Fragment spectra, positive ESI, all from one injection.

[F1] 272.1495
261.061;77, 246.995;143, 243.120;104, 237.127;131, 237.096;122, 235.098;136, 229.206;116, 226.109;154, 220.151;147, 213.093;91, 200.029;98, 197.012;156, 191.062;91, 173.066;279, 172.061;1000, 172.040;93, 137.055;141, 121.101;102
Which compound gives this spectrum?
Mass differences fit C2H6O to 226.109. Tentative formulas, best first: C13H22NO5+ (37% of fragment height). RT 1.6 min.

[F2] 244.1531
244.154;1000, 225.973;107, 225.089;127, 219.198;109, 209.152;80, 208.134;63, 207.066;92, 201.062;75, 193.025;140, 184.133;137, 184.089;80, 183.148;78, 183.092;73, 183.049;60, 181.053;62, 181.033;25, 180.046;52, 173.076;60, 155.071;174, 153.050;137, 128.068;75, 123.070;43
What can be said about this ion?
Mass differences fit 2 H2O to 208.134, C2H4O2 to 184.133. RT 1.8 min.

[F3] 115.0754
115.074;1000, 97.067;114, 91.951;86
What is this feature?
Tentative composition C6H11O2+. This scan alone may not settle the call. RT 1.9 min.

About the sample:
Source given for the study: environmental samples
MS platform: maXis
Sample metadata: method: reverse phase C18, positive ESI, maXis II; treatment: cadaver decomposition; material: soil swab near human cadaver; setting: temperate forest facility
Dataset: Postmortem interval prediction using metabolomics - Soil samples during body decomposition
